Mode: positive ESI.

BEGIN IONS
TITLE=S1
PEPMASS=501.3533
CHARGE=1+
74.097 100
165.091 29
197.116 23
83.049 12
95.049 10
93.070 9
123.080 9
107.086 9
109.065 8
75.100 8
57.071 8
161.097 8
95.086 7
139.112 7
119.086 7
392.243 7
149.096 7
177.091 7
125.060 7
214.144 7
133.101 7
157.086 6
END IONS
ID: By mass alone: 165.091 C10H13O2+, 157.086 C8H13O3+, 139.112 C9H15O+, 125.060 C7H9O2+, 123.080 C8H11O+, 119.086 C9H11+, 109.065 C7H9O+, 107.086 C8H11+, 95.086 C7H11+, 95.049 C6H7O+, 93.070 C7H9+, 83.049 C5H7O+, 74.097 C4H12N+. Tentative formulas, best first: C26H49N2O7+, score 0.45. Eluted at 7.8 min.

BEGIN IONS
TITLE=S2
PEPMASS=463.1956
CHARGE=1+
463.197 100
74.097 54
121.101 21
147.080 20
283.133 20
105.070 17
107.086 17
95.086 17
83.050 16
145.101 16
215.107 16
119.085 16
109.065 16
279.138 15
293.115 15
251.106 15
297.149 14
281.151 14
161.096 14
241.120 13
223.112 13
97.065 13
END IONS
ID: Mass differences fit C6H12O6 to 283.133. By mass alone: 161.096 C11H13O+, 145.101 C11H13+, 121.101 C9H13+, 119.085 C9H11+, 109.065 C7H9O+, 107.086 C8H11+, 105.070 C8H9+, 97.065 C6H9O+, 95.086 C7H11+, 83.050 C5H7O+, 74.097 C4H12N+. Tentative formulas, best first: C18H32N4O8P+, score 0.10. Eluted at 7.8 min.

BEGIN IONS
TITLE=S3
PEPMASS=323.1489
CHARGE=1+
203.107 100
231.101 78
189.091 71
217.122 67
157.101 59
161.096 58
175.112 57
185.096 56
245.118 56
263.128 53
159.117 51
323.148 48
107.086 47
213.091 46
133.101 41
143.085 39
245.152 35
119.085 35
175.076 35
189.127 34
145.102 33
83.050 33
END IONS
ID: Ion C17H23O6+, likely [M+H]+ of C17H22O6; structure open. Estimated probability 0.90. Eluted at 7.8 min.
Peak formulas, by exact mass: 83.050: C5H7O+; 107.086: C8H11+; 119.085: C9H11+; 133.101: C10H13+ (loss of C7H10O6); 143.085: C11H11+ (loss of C6H12O6); 145.102: C11H13+ (loss of C6H10O6); 157.101: C12H13+ (loss of C5H10O6); 159.117: C12H15+ (loss of C5H8O6); 161.096: C11H13O+ (loss of C6H10O5); 175.076: C11H11O2+ (loss of C6H12O4); 175.112: C12H15O+ (loss of C5H8O5); 185.096: C13H13O+ (loss of C4H10O5); 189.091: C12H13O2+ (loss of C5H10O4); 189.127: C13H17O+ (loss of C4H6O5); 203.107: C13H15O2+ (loss of C4H8O4); 213.091: C14H13O2+ (loss of C3H10O4); 217.122: C14H17O2+ (loss of C3H6O4); 231.101: C14H15O3+ (loss of C3H8O3); 245.118: C15H17O3+ (loss of C2H6O3); 263.128: C15H19O4+ (loss of C2H4O2); 323.148: C17H23O6+ (precursor)

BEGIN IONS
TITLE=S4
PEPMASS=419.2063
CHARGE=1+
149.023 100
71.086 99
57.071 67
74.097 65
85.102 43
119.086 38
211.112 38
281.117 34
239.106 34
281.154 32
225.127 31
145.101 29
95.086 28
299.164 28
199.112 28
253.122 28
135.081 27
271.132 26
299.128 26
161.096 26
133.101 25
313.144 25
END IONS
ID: Ion formula probably C23H31O7+. Estimated probability 0.81. Eluted at 7.8 min.
Peak formulas, by exact mass: 57.071: C4H9+; 71.086: C5H11+; 85.102: C6H13+; 95.086: C7H11+; 119.086: C9H11+; 133.101: C10H13+; 135.081: C9H11O+; 145.101: C11H13+; 149.023: C8H5O3+; 161.096: C11H13O+; 199.112: C14H15O+; 211.112: C15H15O+; 225.127: C16H17O+ (loss of C7H14O6); 239.106: C16H15O2+ (loss of C7H16O5); 253.122: C17H17O2+ (loss of C6H14O5); 281.154: C19H21O2+ (loss of C4H10O5); 299.128: C18H19O4+ (loss of C5H12O3); 299.164: C19H23O3+ (loss of C4H8O4); 313.144: C19H21O4+ (loss of C4H10O3)

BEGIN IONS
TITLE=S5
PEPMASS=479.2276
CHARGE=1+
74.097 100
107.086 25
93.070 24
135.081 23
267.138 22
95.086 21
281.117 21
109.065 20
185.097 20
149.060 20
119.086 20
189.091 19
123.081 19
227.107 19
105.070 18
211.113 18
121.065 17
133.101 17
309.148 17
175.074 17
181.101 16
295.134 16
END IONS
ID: Ion formula probably C25H35O9+. Estimated probability 0.75. Eluted at 7.9 min.
Peak formulas, by exact mass: 93.070: C7H9+; 95.086: C7H11+; 105.070: C8H9+; 107.086: C8H11+; 109.065: C7H9O+; 119.086: C9H11+; 121.065: C8H9O+; 123.081: C8H11O+; 133.101: C10H13+; 135.081: C9H11O+; 149.060: C9H9O2+; 181.101: C14H13+; 185.097: C13H13O+; 189.091: C12H13O2+; 227.107: C15H15O2+; 267.138: C18H19O2+

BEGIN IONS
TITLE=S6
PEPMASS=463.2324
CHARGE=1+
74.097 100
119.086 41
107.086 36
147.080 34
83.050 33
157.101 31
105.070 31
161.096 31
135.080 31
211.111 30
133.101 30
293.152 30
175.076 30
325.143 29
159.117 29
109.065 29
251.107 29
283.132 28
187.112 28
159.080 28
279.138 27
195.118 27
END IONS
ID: Ion formula probably C25H35O8+. Estimated probability 0.59. Eluted at 7.9 min.
Peak formulas, by exact mass: 83.050: C5H7O+; 105.070: C8H9+; 107.086: C8H11+; 109.065: C7H9O+; 119.086: C9H11+; 133.101: C10H13+; 135.080: C9H11O+; 147.080: C10H11O+; 157.101: C12H13+; 159.080: C11H11O+; 159.117: C12H15+; 161.096: C11H13O+; 175.076: C11H11O2+; 187.112: C13H15O+; 195.118: C15H15+; 211.111: C15H15O+; 251.107: C17H15O2+

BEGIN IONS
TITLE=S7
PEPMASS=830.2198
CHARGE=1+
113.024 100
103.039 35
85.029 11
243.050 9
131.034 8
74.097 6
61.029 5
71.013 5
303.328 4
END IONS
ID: By mass alone: 113.024 C5H5O3+, 103.039 C4H7O3+, 74.097 C4H12N+. Eluted at 7.9 min.

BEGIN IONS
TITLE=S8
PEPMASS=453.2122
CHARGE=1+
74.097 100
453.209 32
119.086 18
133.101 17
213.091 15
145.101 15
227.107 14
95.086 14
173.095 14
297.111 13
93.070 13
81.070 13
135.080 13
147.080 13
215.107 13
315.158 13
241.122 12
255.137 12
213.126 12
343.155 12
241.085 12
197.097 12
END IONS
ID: By mass alone: 145.101 C11H13+, 135.080 C9H11O+, 133.101 C10H13+, 119.086 C9H11+, 95.086 C7H11+, 93.070 C7H9+, 81.070 C6H9+, 74.097 C4H12N+. Eluted at 7.9 min.

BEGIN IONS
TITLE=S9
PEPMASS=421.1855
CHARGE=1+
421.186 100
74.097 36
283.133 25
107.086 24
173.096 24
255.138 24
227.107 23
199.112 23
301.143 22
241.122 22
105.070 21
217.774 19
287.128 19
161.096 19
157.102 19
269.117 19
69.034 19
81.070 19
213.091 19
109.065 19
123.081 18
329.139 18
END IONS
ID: Ion formula probably C22H29O8+. Estimated probability 0.58. Eluted at 8.0 min.
Peak formulas, by exact mass: 69.034: C4H5O+; 81.070: C6H9+; 105.070: C8H9+; 107.086: C8H11+; 109.065: C7H9O+; 123.081: C8H11O+; 157.102: C12H13+; 161.096: C11H13O+; 173.096: C12H13O+; 199.112: C14H15O+; 213.091: C14H13O2+; 227.107: C15H15O2+ (loss of C7H14O6); 241.122: C16H17O2+ (loss of C6H12O6); 255.138: C17H19O2+ (loss of C5H10O6); 269.117: C17H17O3+ (loss of C5H12O5); 283.133: C18H19O3+ (loss of C4H10O5); 287.128: C17H19O4+ (loss of C5H10O4); 301.143: C18H21O4+ (loss of C4H8O4); 329.139: C19H21O5+ (loss of C3H8O3); 421.186: C22H29O8+ (precursor)
Possible structures for C22H28O8 [M+H]+ (probability): C=C1C(=O)OC2C=C(C)C(OC(=O)C(=CC)CO)CC3OC3(C)CC(OC(C)=O)C12: 0.13; C=C1C(=O)OC2C=C(C)CCC3OC3(COC(C)=O)CC(OC(=O)C3(C)OC3C)C12: 0.03; other: 0.84

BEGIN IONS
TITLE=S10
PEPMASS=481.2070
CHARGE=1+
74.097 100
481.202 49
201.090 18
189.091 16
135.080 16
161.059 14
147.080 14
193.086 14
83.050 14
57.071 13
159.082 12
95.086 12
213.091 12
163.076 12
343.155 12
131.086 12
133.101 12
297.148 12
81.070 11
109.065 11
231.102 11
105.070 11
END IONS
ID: By mass alone: 133.101 C10H13+, 131.086 C10H11+, 109.065 C7H9O+, 105.070 C8H9+, 95.086 C7H11+, 83.050 C5H7O+, 81.070 C6H9+. Eluted at 8.0 min.

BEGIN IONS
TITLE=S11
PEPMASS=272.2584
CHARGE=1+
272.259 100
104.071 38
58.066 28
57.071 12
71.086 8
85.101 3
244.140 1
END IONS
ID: [M+H]+ of C16H33NO2; probably 2-(Dodecyldimethylammonio)acetate, CCCCCCCCCCCC[N+](C)(C)CC(=O)[O-] or a near isomer. Estimated probability 0.82. Eluted at 8.1 min.
Peak formulas, by exact mass: 57.071: C4H9+; 58.066: C3H8N+; 71.086: C5H11+; 85.101: C6H13+ (loss of C10H21NO2); 104.071: C4H10NO2+ (loss of C12H24); 272.259: C16H34NO2+ (precursor)
Possible structures for C16H33NO2 [M+H]+ (probability): 2-(Dodecyldimethylammonio)acetate, CCCCCCCCCCCC[N+](C)(C)CC(=O)[O-]: 0.82; other: 0.18

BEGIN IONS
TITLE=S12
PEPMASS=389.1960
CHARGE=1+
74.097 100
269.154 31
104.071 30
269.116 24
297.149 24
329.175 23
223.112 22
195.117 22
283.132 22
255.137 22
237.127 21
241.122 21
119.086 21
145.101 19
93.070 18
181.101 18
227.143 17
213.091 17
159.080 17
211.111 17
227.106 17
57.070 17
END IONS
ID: Ion formula probably C22H29O6+. Estimated probability 0.81. Eluted at 8.1 min.
Peak formulas, by exact mass: 57.070: C4H9+; 93.070: C7H9+; 119.086: C9H11+; 145.101: C11H13+; 159.080: C11H11O+; 181.101: C14H13+; 195.117: C15H15+ (loss of C7H14O6); 211.111: C15H15O+ (loss of C7H14O5); 213.091: C14H13O2+ (loss of C8H16O4); 223.112: C16H15O+ (loss of C6H14O5); 227.143: C16H19O+ (loss of C6H10O5); 241.122: C16H17O2+ (loss of C6H12O4); 269.154: C18H21O2+ (loss of C4H8O4); 297.149: C19H21O3+ (loss of C3H8O3); 329.175: C20H25O4+ (loss of C2H4O2)

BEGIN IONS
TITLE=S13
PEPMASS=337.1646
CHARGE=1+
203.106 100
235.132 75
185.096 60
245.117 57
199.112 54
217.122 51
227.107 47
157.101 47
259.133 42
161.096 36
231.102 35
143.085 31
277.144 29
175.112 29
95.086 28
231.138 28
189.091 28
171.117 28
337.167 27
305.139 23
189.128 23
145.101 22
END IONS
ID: Ion C18H25O6+, likely [M+H]+ of C18H24O6; structure open. Estimated probability 0.83. Eluted at 8.2 min.
Peak formulas, by exact mass: 95.086: C7H11+; 143.085: C11H11+ (loss of C7H14O6); 145.101: C11H13+ (loss of C7H12O6); 157.101: C12H13+ (loss of C6H12O6); 161.096: C11H13O+ (loss of C7H12O5); 171.117: C13H15+ (loss of C5H10O6); 175.112: C12H15O+ (loss of C6H10O5); 185.096: C13H13O+ (loss of C5H12O5); 189.091: C12H13O2+ (loss of C6H12O4); 189.128: C13H17O+ (loss of C5H8O5); 199.112: C14H15O+ (loss of C4H10O5); 203.106: C13H15O2+ (loss of C5H10O4); 217.122: C14H17O2+ (loss of C4H8O4); 227.107: C15H15O2+ (loss of C3H10O4); 231.102: C14H15O3+ (loss of C4H10O3); 231.138: C15H19O2+ (loss of C3H6O4); 235.132: C14H19O3+ (loss of C4H6O3); 245.117: C15H17O3+ (loss of C3H8O3); 259.133: C16H19O3+ (loss of C2H6O3); 277.144: C16H21O4+ (loss of C2H4O2); 305.139: C17H21O5+ (loss of CH4O); 337.167: C18H25O6+ (precursor)

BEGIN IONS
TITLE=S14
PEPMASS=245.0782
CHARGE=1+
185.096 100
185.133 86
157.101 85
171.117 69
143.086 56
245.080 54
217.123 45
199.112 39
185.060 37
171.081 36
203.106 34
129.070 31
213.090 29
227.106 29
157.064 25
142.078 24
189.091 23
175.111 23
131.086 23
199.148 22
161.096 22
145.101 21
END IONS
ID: Ion formula probably C12H14NaO4+. Eluted at 8.2 min.

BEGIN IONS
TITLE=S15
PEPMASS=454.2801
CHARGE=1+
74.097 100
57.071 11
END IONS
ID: Ion formula probably C24H40NO7+. This ion alone may not settle the call. Estimated probability 0.68. Eluted at 8.3 min.
Peak formulas, by exact mass: 57.071: C4H9+; 74.097: C4H12N+

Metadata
Source given for the study: environmental samples
Mass spectrometer: Q Exactive HF
Study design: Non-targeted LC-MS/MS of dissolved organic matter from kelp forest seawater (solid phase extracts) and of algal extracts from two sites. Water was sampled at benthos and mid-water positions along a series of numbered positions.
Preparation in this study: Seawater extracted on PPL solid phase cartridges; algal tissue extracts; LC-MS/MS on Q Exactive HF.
Material: seawater dissolved organic matter
Extract: PPL solid phase extraction
Water position: Benthos
Setting: kelp forest site 1
Title: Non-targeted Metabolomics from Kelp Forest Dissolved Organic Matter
